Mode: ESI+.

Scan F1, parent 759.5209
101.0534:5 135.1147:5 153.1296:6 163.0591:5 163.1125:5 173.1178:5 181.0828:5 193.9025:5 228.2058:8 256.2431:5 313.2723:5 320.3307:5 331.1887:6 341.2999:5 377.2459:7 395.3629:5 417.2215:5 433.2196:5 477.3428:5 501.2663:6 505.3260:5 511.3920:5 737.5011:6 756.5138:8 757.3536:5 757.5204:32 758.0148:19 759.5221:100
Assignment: Low-mass fragments fit 173.1178 C9H17O3+, 163.1125 C11H15O+. No confident formula. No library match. Elutes at 8.2 min.

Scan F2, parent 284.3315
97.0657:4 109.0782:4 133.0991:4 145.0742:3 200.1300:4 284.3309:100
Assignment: Tentative composition C19H42N+. Elutes at 7.8 min.

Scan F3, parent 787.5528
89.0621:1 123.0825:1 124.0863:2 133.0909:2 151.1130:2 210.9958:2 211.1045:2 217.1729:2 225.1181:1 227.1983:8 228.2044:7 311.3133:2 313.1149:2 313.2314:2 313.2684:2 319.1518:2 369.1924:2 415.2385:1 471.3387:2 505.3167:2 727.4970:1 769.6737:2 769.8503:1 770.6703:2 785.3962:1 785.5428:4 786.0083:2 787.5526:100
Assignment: Low-mass fragments fit 124.0863 C6H10N3+. No confident formula. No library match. Elutes at 8.6 min.

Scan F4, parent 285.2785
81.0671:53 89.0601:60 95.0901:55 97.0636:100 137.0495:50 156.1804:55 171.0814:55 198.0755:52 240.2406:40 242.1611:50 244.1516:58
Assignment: The ion is C18H37O2+. Elutes at 8.1 min.

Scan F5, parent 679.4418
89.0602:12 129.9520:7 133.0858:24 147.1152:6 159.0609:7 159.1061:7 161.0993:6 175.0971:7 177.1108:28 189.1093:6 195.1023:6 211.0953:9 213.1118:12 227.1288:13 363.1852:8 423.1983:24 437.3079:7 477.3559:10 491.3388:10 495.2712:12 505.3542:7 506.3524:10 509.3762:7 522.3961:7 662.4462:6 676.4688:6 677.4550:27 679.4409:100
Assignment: Tentative composition C36H64NaO10+. Another ion of the same compound would help confirm this. Elutes at 8.1 min.

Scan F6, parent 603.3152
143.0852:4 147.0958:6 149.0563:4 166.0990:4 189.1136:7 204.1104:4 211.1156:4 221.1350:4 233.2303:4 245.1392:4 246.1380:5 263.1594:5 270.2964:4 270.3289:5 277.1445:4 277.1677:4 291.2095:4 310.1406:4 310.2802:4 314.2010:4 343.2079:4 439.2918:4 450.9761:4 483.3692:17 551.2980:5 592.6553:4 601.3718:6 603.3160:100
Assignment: Low-mass fragments fit 143.0852 C11H11+. No confident formula. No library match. Elutes at 6.8 min.

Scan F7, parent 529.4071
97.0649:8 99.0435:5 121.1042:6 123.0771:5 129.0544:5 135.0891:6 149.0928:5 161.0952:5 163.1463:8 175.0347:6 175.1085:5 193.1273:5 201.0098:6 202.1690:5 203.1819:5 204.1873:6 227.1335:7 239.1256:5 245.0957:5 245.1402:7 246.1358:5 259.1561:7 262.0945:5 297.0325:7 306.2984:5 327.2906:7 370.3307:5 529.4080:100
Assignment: Tentative composition C28H58NaO7+. Another ion of the same compound would help confirm this. Elutes at 7.9 min.

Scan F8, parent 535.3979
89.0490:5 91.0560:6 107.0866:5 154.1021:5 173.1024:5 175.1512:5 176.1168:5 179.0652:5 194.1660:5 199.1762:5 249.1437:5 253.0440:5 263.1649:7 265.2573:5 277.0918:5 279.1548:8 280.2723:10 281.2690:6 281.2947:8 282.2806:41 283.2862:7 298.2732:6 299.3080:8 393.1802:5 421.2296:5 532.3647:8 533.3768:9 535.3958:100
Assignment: Low-mass fragments fit 173.1024 C6H13N4O2+, 107.0866 C8H11+. No confident formula. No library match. Elutes at 8.8 min.

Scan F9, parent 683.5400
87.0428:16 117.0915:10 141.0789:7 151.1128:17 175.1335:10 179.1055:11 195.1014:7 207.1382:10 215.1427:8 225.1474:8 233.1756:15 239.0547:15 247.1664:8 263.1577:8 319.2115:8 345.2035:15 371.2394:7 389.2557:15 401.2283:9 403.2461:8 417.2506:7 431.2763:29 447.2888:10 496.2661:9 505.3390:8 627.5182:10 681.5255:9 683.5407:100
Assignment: Low-mass fragments fit 151.1128 C10H15O+, 117.0915 C6H13O2+. No confident formula. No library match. Elutes at 9.7 min.

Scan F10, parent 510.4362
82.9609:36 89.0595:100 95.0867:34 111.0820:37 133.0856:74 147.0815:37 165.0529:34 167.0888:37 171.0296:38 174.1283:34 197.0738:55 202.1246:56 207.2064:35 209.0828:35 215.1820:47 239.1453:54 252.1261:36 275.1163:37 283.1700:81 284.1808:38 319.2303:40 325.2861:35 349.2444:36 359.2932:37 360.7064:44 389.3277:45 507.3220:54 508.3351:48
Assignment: Tentative composition C27H60NO7+. Elutes at 7.6 min.

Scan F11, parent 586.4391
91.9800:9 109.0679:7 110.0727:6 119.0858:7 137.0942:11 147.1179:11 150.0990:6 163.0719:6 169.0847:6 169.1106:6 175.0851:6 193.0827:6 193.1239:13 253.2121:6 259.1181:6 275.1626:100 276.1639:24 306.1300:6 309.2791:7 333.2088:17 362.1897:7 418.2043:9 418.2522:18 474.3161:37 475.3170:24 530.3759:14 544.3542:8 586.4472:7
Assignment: Losses from the precursor: C4H8 to 530.3759. Low-mass fragments fit 147.1179 C11H15+, 119.0858 C9H11+. No confident formula. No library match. Elutes at 9.5 min.

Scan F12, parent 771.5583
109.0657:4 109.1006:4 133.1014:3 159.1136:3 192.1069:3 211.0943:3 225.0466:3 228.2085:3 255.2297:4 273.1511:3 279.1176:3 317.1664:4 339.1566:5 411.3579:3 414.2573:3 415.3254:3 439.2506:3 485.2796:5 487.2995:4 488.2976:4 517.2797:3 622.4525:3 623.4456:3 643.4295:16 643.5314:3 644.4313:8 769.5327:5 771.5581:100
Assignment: Low-mass fragments fit 133.1014 C10H13+, 109.1006 C8H13+, 109.0657 C7H9O+. No confident formula. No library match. Elutes at 9.1 min.

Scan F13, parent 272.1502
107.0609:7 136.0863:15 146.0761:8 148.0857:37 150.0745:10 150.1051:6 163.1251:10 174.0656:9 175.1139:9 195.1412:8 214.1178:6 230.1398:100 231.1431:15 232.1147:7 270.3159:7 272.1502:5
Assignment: Losses from the precursor: C2H2O to 230.1398. Low-mass fragments fit 136.0863 C7H10N3+. No confident formula. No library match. Elutes at 9.9 min.

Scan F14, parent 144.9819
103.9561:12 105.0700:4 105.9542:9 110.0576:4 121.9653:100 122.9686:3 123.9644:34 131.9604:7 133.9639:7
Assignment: Likely inorganic or metal-containing ion. Elutes at 9.6 min.

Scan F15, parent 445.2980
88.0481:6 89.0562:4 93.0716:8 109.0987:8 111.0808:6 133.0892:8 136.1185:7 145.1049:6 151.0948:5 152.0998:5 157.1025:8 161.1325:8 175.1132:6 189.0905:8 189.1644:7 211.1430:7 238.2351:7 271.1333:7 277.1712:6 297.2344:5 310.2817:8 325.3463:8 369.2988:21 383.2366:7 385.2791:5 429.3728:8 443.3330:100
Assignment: Low-mass fragments fit 161.1325 C12H17+, 111.0808 C7H11O+. No confident formula. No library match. Elutes at 6.6 min.

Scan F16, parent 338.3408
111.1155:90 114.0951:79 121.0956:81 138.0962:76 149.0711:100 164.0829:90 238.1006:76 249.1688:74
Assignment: Tentative composition C22H44NO+. Much of the strong signal is not assigned to this ion. Elutes at 8.9 min.

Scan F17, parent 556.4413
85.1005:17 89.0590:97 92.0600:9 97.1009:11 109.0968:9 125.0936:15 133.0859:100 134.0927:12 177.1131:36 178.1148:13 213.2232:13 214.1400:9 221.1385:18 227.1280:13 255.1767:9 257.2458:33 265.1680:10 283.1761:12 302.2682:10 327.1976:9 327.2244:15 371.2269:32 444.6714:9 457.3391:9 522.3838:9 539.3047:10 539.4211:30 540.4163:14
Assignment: Tentatively Octaethylene glycol monododecyl ether, CCCCCCCCCCCCOCCOCCOCCOCCOCCOCCOCCOCCO or a related isomer (C28H58O9, [M+NH4]+). Likely class: Organooxygen compounds. Elutes at 6.6 min.
Chance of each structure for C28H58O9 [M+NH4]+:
Octaethylene glycol monododecyl ether, CCCCCCCCCCCCOCCOCCOCCOCCOCCOCCOCCOCCO: 0.69
something else: 0.31
Fragment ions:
85.1005 C6H13+
89.0590 C4H9O2+
97.1009 C7H13+
133.0859 C6H13O3+
177.1131 C8H17O4+
221.1385 C10H21O5+
227.1280 C12H19O4+
283.1761 C12H27O7+
302.2682 C17H36NO3+
371.2269 C16H35O9+

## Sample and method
Source: Homo sapiens
Acquired on: maXis
Sample: time: clinic visit; clinical group: transplant recipients, chronic illness; extract: methanol 100%; method: reverse phase C18, ESI positive, maXis Impact HD; side: Right; material: hand skin swab; treatment: immunosuppressant therapy after organ transplant
Title: ImmunosuppressantStudy Skin mzXML PUBLIC
